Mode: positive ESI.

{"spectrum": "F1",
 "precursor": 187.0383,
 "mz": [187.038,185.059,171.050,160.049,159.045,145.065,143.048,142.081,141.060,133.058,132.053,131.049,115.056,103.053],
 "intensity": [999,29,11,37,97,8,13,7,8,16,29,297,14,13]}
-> Likely formula C11H6O3 ([M+H]+, ion C11H7O3+). Likely class: Coumarins and derivatives. This scan alone may not settle the call. Retention 327 s.
Possible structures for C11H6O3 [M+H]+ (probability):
angelicin, O=c1ccc2ccc3occc3c2o1 0.18
Pseudoisopsoralen, O=c1ccc2ccc3ccoc3c2o1 0.09
Psoralen, O=c1ccc2cc3ccoc3cc2o1 0.07
pyrano[3,2-b][1]benzofuran-2-one, O=c1ccc2oc3ccccc3c2o1 0.07
furo[2,3-f]chromen-9-one, O=c1ccoc2ccc3ccoc3c12 0.06
not listed 0.53
Fragment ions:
187.038 = C11H7O3+ (precursor)
143.048 = C10H7O+ loss of CO2
131.049 = C9H7O+ loss of C2O2
103.053 = C8H7+ loss of C3O3

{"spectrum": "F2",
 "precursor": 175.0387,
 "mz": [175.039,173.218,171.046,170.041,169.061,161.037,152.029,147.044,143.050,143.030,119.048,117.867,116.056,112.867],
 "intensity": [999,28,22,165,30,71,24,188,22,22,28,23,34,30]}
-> Likely formula C10H6O3 ([M+H]+, ion C10H7O3+). Retention 330 s.

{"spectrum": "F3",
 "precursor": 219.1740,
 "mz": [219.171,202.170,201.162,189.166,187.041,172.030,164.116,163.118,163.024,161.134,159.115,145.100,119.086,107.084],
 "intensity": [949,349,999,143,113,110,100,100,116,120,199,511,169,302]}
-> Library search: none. Candidate ion formulas, none certain: C15H23O+, score 0.95. If C15H23O+: fragment formulas: 201.162 C15H21+, 145.100 C11H13+, 119.086 C9H11+, 107.084 C8H11+. Neutral losses: H2O to 201.162. Retention 332 s.

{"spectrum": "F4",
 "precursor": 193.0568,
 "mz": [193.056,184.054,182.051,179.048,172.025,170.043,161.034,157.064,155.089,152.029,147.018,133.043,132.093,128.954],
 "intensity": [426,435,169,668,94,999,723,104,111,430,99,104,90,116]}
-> Reads as calcium adduct ion (CaC6H17O2S+). Retention 333 s.

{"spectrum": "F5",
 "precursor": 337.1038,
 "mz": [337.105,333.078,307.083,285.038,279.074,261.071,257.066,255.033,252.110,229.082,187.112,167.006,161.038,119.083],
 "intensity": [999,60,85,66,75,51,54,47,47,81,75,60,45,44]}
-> Ion formula probably C18H18NaO5+. Another ion of the same compound would help confirm this. Retention 335 s.

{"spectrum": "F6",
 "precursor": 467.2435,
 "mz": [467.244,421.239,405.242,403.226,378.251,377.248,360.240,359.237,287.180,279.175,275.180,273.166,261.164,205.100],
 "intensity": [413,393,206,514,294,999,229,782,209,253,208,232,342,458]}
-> Ion formula probably C28H35O6+. Retention 336 s.
Fragment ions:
467.244 = C28H35O6+ (precursor)
421.239 = C27H33O4+ loss of CH2O2
405.242 = C27H33O3+ loss of CH2O3
403.226 = C27H31O3+ loss of CH2O2 + H2O
377.248 = C26H33O2+ loss of C2H2O4
359.237 = C26H31O+ loss of C2H4O5
287.180 = C22H23+ loss of C6H12O6
279.175 = C20H23O+ loss of C8H12O5
275.180 = C21H23+ loss of C7H12O6
261.164 = C20H21+
205.100 = C16H13+

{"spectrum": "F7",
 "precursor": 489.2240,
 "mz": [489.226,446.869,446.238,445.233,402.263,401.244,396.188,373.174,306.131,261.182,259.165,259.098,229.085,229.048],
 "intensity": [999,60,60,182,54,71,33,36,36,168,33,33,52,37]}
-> Likely formula C28H34O6 ([M+Na]+, ion C28H34NaO6+). This scan alone may not settle the call. Retention 340 s.
Fragment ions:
489.226 = C28H34NaO6+ (precursor)
445.233 = C27H34NaO4+ loss of CO2
373.174 = C23H26NaO3+ loss of C5H8O3
259.165 = C15H24NaO2+
259.098 = C15H15O4+
229.085 = C14H13O3+

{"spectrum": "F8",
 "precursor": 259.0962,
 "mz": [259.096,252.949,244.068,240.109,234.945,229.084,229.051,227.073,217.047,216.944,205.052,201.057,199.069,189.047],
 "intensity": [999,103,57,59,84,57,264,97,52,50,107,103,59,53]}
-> Ion formula probably C15H15O4+. Retention 340 s.

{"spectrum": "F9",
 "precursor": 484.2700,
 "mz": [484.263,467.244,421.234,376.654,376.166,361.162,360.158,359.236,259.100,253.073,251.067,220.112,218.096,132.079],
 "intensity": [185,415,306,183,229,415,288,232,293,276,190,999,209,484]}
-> Ion formula probably C28H38NO6+. This scan alone may not settle the call. Retention 340 s.
Fragment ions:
484.263 = C28H38NO6+ (precursor)
467.244 = C28H35O6+ loss of NH3
421.234 = C27H33O4+ loss of CH5NO2
361.162 = C20H25O6+ loss of C8H13N
359.236 = C26H31O+ loss of C2H7NO5
220.112 = C16H14N+
218.096 = C16H12N+

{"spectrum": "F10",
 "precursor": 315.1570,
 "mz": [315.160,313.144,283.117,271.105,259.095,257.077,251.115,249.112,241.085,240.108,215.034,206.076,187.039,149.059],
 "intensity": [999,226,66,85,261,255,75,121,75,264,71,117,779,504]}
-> Composition C19H23O4+; not identified further. This scan alone may not settle the call. Retention 340 s.
Fragment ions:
315.160 = C19H23O4+ (precursor)
259.095 = C15H15O4+ loss of C4H8
249.112 = C14H17O4+ loss of C5H6
241.085 = C15H13O3+ loss of C4H10O
215.034 = C12H7O4+ loss of C7H16
187.039 = C11H7O3+ loss of C8H16O
149.059 = C9H9O2+ loss of C10H14O2

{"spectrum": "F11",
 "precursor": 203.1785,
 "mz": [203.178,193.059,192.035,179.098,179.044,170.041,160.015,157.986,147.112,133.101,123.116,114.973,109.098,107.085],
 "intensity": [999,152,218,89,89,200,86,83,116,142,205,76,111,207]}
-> Composition C15H23+; not identified further. This scan alone may not settle the call. Retention 341 s.

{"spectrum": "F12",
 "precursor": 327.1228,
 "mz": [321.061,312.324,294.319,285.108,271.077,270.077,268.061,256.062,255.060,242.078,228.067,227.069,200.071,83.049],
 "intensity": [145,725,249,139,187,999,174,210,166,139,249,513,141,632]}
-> Ion formula probably C19H19O5+. This scan alone may not settle the call. Retention 342 s.

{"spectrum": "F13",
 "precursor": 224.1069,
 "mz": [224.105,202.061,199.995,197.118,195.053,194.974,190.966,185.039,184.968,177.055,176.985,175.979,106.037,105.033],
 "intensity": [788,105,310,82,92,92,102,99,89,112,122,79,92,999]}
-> Likely formula C15H13NO ([M+H]+, ion C15H14NO+). This scan alone may not settle the call. Retention 342 s.
Possible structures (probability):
Benzamide, N-[(2S)-2-hydroxy-2-phenylethyl]-, O=C(NCC(O)c1ccccc1)c1ccccc1 as [M+H-H2O]+ 0.04
2,3-dihydroindol-1-yl(phenyl)methanone, O=C(c1ccccc1)N1CCc2ccccc21 as [M+H]+ 0.04
2,5-diphenyl-4,5-dihydro-1,3-oxazole, c1ccc(C2=NCC(c3ccccc3)O2)cc1 as [M+H]+ 0.03
not listed 0.89
Fragment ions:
224.105 = C15H14NO+ (precursor)
105.033 = C7H5O+ loss of C8H9N

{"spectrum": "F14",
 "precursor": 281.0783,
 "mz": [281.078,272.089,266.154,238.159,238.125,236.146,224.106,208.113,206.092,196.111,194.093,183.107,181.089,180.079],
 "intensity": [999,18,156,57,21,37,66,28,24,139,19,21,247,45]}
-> Ion formula probably C15H14NaO4+. This scan alone may not settle the call. Retention 344 s.

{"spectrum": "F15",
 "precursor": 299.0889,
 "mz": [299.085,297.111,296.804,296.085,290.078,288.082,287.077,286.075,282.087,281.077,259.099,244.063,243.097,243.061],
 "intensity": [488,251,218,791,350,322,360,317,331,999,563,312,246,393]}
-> Ion formula probably C15H16NaO5+. Some main peaks are unassigned, so the spectrum may be mixed. Retention 346 s.

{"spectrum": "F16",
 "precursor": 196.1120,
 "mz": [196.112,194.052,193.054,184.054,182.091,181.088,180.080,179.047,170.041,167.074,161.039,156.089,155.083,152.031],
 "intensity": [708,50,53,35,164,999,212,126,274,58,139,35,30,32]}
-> Ion formula probably C14H14N+. Retention 350 s.
Fragment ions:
196.112 = C14H14N+ (precursor)
180.080 = C13H10N+ loss of CH4

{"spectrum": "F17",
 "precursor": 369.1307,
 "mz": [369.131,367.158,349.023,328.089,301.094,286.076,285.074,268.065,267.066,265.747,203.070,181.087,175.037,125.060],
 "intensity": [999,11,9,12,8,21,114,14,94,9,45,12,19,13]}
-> Likely formula C19H22O6 ([M+Na]+, ion C19H22NaO6+). Likely class: Coumarins and derivatives. Retention 351 s.
Possible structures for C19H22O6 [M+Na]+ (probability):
CC(C)CC(=O)OC1c2c(ccc3ccc(=O)oc23)OC(C)(C)C1O 0.12
CCC(C)C(=O)OC1c2c(ccc3ccc(=O)oc23)OC(C)(C)C1O 0.04
not listed 0.84
Fragment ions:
369.131 = C19H22NaO6+ (precursor)
267.066 = C16H11O4+ loss of C3H11NaO2
203.070 = C12H11O3+ loss of C7H11NaO3
175.037 = C8H8NaO3+ loss of C11H14O3
125.060 = C7H9O2+

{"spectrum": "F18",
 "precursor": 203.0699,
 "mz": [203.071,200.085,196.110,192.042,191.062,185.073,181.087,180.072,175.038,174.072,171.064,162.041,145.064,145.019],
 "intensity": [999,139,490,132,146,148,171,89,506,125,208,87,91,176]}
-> Ion formula probably C12H11O3+. Some main peaks are unassigned, so the spectrum may be mixed. Retention 351 s.

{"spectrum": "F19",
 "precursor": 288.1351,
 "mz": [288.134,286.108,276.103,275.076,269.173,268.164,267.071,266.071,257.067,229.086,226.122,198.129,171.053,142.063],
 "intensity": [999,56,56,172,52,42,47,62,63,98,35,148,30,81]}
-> Composition C18H19NNaO+; not identified further. Another ion of the same compound would help confirm this. Retention 352 s.

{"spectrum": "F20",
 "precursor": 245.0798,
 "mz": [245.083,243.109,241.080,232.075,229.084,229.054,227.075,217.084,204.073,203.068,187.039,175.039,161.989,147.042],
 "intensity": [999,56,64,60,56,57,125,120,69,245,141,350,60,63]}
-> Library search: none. No formula scored well. Neutral losses: CO to 217.084, C2H2O to 203.068. Retention 352 s.

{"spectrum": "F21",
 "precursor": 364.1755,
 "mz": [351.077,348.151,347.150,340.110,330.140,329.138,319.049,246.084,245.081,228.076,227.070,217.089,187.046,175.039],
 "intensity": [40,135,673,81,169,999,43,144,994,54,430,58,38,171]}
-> Tentatively CC(C)CC(=O)OC1C(O)c2c(ccc3ccc(=O)oc23)OC1(C)C or a related isomer (C19H22O6, [M+NH4]+). Likely class: Coumarins and derivatives. Retention 356 s.
Possible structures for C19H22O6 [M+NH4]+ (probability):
CC(C)CC(=O)OC1C(O)c2c(ccc3ccc(=O)oc23)OC1(C)C 0.34
CC(C)CC(=O)OC1c2c(ccc3ccc(=O)oc23)OC(C)(C)C1O 0.08
CCC(C)C(=O)OC1C(O)c2c(ccc3ccc(=O)oc23)OC1(C)C 0.06
CCC(C)C(=O)OC1c2c(ccc3ccc(=O)oc23)OC(C)(C)C1O 0.03
not listed 0.49
Fragment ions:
347.150 = C19H23O6+ loss of NH3
329.138 = C19H21O5+ loss of H2O + NH3
245.081 = C14H13O4+ loss of C5H13NO2
175.039 = C10H7O3+ loss of C9H19NO3

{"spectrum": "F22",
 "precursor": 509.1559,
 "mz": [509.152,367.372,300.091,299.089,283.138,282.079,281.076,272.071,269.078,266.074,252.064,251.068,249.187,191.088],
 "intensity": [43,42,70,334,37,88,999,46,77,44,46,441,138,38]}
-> Likely formula C29H26O7 ([M+Na]+, ion C29H26NaO7+). This scan alone may not settle the call. Retention 358 s.
Fragment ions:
509.152 = C29H26NaO7+ (precursor)
281.076 = C15H14NaO4+

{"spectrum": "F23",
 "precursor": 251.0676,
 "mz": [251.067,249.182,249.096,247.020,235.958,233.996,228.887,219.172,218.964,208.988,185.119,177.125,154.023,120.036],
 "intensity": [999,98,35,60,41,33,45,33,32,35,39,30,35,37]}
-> Ion formula probably C14H12NaO3+. May be an in-source fragment. Retention 358 s.

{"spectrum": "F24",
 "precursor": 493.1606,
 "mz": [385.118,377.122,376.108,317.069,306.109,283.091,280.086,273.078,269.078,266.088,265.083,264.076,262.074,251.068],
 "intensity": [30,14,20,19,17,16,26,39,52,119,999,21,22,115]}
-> Likely formula C29H26O6 ([M+Na]+, ion C29H26NaO6+). Likely class: Coumarins and derivatives. Retention 362 s.
Fragment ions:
269.078 = C14H14NaO4+

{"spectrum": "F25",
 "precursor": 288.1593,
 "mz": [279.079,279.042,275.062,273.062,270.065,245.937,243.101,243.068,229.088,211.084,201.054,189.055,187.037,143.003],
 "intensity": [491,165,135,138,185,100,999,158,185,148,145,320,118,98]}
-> Ion formula probably C17H22NO3+. Retention 365 s.
Fragment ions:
243.101 = C15H15O3+ loss of C2H7N
229.088 = C14H13O3+ loss of C3H9N
201.054 = C12H9O3+ loss of C5H13N
189.055 = C11H9O3+ loss of C6H13N
187.037 = C11H7O3+ loss of C6H15N

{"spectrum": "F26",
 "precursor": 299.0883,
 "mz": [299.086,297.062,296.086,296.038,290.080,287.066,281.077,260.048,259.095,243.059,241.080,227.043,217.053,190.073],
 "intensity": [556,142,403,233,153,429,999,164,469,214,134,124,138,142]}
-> Ion formula probably C15H16NaO5+. This scan alone may not settle the call. Some main peaks are unassigned, so the spectrum may be mixed. Retention 367 s.

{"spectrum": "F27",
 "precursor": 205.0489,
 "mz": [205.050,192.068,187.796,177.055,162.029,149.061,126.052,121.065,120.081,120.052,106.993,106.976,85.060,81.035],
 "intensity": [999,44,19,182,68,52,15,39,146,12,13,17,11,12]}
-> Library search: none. No formula scored well. Neutral losses: CO to 177.055. Retention 368 s.

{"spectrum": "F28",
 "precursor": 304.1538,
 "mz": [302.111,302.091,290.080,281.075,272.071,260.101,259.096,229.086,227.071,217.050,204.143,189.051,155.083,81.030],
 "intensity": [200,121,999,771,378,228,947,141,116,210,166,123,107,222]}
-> Ion formula probably C17H22NO4+. This scan alone may not settle the call. Some main peaks are unassigned, so the spectrum may be mixed. Retention 370 s.

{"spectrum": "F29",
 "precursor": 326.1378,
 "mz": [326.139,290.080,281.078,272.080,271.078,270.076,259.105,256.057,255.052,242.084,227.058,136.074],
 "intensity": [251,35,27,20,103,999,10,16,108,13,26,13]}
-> Likely formula C19H19NO4 ([M+H]+, ion C19H20NO4+). Retention 371 s.
Possible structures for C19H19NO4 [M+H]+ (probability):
Junosine, CC(C)=CCc1c(O)cc2c(c1O)c(=O)c1cccc(O)c1n2C 0.22
Buxifoliadine C, COc1cc2[nH]c3c(O)cccc3c(=O)c2c(O)c1CC=C(C)C 0.10
Glycocitrine-I, CC(C)=CCc1c(O)cc(O)c2c(=O)c3cccc(O)c3n(C)c12 0.06
not listed 0.62
Fragment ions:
326.139 = C19H20NO4+ (precursor)
270.076 = C15H12NO4+ loss of C4H8

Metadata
Organism: Citrus sinensis
Instrument: maXis 4G
Preparation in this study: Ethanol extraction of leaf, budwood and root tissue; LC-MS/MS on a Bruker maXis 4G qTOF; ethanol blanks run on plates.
Extract: ethanol
Strain: Hamlin scion
Material: Roots
Study: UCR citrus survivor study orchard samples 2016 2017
